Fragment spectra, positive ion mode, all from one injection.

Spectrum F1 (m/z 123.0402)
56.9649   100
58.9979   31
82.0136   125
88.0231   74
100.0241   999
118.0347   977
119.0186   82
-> Likely magnesium adduct ion: MgC4H7N2O+. Estimated probability 0.92. Collision energy 27.5.

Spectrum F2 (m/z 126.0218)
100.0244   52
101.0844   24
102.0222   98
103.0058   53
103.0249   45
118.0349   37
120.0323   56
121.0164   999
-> Likely calcium adduct ion: CaC4H8NO+. Estimated probability 0.69. Collision energy 27.5.

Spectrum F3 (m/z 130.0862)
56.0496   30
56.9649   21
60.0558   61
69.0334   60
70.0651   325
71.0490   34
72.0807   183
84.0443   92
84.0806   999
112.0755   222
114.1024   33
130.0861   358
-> [M+H]+ of C6H11NO2; best candidate, uncertain: Pipecolic acid, O=C(O)C1CCCCN1. Estimated probability 0.58. Collision energy 27.5.
Annotated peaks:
- 69.0334 C4H5O+ (loss of C2H7NO)
- 70.0651 C4H8N+ (loss of C2H4O2)
- 72.0807 C4H10N+ (loss of C2H2O2)
- 84.0443 C4H6NO+ (loss of C2H6O)
- 84.0806 C5H10N+ (loss of CH2O2)
- 112.0755 C6H10NO+ (loss of H2O)
- 130.0861 precursor
Ranked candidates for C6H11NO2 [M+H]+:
- Pipecolic acid, O=C(O)C1CCCCN1: 58%
- not listed: 42%

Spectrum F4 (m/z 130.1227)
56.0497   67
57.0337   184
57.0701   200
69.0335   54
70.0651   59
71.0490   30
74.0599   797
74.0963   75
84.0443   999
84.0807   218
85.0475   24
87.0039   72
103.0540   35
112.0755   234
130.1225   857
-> C7H16NO+; most likely C7H15NO as [M+H]+. No structure assigned. Estimated probability 0.84. Collision energy 27.5.
Annotated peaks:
- 56.0497 C3H6N+ (loss of C4H10O)
- 57.0337 C3H5O+ (loss of C4H11N)
- 57.0701 C4H9+ (loss of C3H7NO)
- 69.0335 C4H5O+ (loss of C3H11N)
- 70.0651 C4H8N+ (loss of C3H8O)
- 74.0599 C3H8NO+ (loss of C4H8)
- 74.0963 C4H12N+ (loss of C3H4O)
- 84.0807 C5H10N+ (loss of C2H6O)
- 130.1225 precursor
Ranked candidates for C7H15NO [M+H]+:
- N-(2-methylpropyl)propanamide, CCC(=O)NCC(C)C: 6%
- N-butylpropanamide, CCCCNC(=O)CC: 4%
- not listed: 90%

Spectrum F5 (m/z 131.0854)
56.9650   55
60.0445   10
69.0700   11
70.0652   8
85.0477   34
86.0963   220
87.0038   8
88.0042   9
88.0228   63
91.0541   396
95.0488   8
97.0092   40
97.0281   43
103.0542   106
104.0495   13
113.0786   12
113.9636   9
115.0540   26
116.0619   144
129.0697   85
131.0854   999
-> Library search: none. Formula: undetermined. Mass differences fit C2H4 to 103.0542. Low-mass fragments fit 129.0697 C10H9+, 115.0540 C9H7+, 103.0542 C8H7+, 91.0541 C7H7+. Possible markers: 91.0541 (benzyl or tropylium). Collision energy 27.5.

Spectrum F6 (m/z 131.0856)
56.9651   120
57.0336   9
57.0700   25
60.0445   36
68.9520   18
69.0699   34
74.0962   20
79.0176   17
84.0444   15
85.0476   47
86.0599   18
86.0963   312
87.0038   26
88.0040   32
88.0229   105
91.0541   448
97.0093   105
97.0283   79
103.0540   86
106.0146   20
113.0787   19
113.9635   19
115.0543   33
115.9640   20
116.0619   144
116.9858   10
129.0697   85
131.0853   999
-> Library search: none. Formula: undetermined. Mass differences fit C2H4 to 103.0540. Low-mass fragments fit 129.0697 C10H9+, 115.0543 C9H7+, 103.0540 C8H7+, 91.0541 C7H7+. Possible markers: 91.0541 (benzyl or tropylium). Collision energy 27.5.

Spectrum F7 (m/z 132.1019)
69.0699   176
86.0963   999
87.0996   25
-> [M+H]+ of C6H13NO2; probably Isoleucine, CCC(C)C(N)C(=O)O or a near isomer. Estimated probability 0.83. Collision energy 27.5.
Annotated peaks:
- 69.0699 C5H9+ (loss of CH5NO2)
- 86.0963 C5H12N+ (loss of CH2O2)
Ranked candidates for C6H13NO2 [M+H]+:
- Isoleucine, CCC(C)C(N)C(=O)O: 83%
- not listed: 17%

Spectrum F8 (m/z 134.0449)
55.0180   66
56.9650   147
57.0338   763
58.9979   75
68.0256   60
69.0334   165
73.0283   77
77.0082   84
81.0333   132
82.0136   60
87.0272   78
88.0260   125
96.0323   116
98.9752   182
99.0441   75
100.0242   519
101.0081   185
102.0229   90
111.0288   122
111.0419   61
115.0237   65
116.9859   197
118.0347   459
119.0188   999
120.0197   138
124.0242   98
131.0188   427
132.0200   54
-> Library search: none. Formula: undetermined. Low-mass fragments fit 81.0333 C5H5O+, 73.0283 C3H5O2+, 69.0334 C4H5O+, 57.0338 C3H5O+, 55.0180 C3H3O+. Collision energy 27.5.

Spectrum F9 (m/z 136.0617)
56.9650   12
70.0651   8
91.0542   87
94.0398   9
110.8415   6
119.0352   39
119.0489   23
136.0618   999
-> Composition C5H6N5+; not identified further. Collision energy 27.5.

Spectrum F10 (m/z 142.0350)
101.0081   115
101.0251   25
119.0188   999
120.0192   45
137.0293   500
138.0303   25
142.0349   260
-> Likely magnesium adduct ion: MgC4H8NO3+. Estimated probability 0.95. Collision energy 27.5.

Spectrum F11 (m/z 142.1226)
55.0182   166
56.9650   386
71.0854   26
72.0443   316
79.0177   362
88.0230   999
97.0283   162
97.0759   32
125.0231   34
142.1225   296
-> Best ion formula, uncertain: C8H16NO+. Much of the strong signal is not assigned to this ion. Collision energy 27.5.

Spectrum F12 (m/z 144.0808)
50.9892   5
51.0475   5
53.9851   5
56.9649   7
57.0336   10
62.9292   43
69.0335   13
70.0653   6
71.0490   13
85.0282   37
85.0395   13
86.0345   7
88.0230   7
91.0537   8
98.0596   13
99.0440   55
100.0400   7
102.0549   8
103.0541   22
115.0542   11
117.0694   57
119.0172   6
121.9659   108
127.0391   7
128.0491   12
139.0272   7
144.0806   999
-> Best ion formula, uncertain: C10H10N+. Collision energy 27.5.

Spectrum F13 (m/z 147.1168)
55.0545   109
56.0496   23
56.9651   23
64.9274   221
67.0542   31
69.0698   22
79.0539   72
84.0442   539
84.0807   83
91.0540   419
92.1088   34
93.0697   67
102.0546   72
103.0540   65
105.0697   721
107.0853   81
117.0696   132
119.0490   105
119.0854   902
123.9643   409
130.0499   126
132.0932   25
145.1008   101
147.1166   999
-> Best ion formula, uncertain: C11H15+. Estimated probability 0.78. Collision energy 27.5.
Annotated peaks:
- 55.0545 C4H7+ (loss of C7H8)
- 79.0539 C6H7+ (loss of C5H8)
- 91.0540 C7H7+ (loss of C4H8)
- 93.0697 C7H9+ (loss of C4H6)
- 103.0540 C8H7+ (loss of C3H8)
- 105.0697 C8H9+ (loss of C3H6)
- 107.0853 C8H11+ (loss of C3H4)
- 117.0696 C9H9+ (loss of C2H6)
- 119.0854 C9H11+ (loss of C2H4)
- 147.1166 precursor

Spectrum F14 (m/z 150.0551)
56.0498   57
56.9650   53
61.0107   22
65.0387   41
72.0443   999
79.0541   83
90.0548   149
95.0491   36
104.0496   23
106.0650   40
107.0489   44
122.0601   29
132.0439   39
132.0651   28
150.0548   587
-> Composition C8H8NO2+; not identified further. Collision energy 27.5.

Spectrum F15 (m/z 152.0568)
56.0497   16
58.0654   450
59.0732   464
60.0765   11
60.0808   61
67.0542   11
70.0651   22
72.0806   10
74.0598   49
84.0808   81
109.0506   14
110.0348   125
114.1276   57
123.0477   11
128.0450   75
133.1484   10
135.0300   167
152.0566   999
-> Composition C5H6N5O+; not identified further. Collision energy 27.5.

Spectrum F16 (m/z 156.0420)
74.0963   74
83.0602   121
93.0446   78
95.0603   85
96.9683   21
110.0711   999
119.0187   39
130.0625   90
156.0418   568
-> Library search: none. Formula: undetermined. Low-mass fragments fit 93.0446 C5H5N2+. Collision energy 27.5.

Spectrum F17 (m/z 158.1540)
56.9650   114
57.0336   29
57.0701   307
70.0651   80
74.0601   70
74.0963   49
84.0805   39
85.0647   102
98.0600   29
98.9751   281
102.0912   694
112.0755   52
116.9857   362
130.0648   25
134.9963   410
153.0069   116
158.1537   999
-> C9H20NO+; most likely C9H19NO as [M+H]+. No structure assigned. Collision energy 27.5.

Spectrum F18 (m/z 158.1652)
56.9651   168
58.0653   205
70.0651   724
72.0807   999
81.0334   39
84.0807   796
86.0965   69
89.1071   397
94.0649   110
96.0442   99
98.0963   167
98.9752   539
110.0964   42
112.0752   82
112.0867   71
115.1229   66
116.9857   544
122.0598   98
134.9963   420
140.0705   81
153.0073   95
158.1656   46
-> C8H20N3+; most likely C8H19N3 as [M+H]+. No structure assigned. Estimated probability 0.89. Collision energy 27.5.
Annotated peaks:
- 58.0653 C3H8N+
- 70.0651 C4H8N+ (loss of C4H12N2)
- 72.0807 C4H10N+ (loss of C4H10N2)
- 84.0807 C5H10N+ (loss of C3H10N2)
- 86.0965 C5H12N+ (loss of C3H8N2)
- 89.1071 C4H13N2+ (loss of C4H7N)
- 98.0963 C6H12N+ (loss of C2H8N2)
- 115.1229 C6H15N2+ (loss of C2H5N)
- 158.1656 precursor
Ranked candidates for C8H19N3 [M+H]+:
- N'-[3-(aziridin-1-yl)propyl]propane-1,3-diamine, NCCCNCCCN1CC1: 20%
- NCC=CCNCCCCN (in silico): 12%
- not listed: 68%

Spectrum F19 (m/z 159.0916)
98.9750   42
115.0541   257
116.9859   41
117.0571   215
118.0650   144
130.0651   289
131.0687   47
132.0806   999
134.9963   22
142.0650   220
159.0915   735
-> C10H11N2+; most likely C10H10N2 as [M+H]+. No structure assigned. Estimated probability 0.80. Collision energy 27.5.
Annotated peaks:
- 115.0541 C9H7+ (loss of CH4N2)
- 117.0571 C8H7N+•
- 118.0650 C8H8N+ (loss of C2H3N)
- 130.0651 C9H8N+ (loss of CH3N)
- 132.0806 C9H10N+ (loss of HCN)
- 142.0650 C10H8N+ (loss of NH3)
- 159.0915 precursor
Ranked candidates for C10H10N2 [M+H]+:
- 1,2,3,4-tetrahydropyrrolo[2,3-b]indole, c1ccc2c3c([nH]c2c1)NCC3: 15%
- not listed: 85%

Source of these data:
Study organism: Glycine max
Acquired on: Q Exactive
Data set: Reference metabolome of Glycine max, several tissues, redundant spectra removed
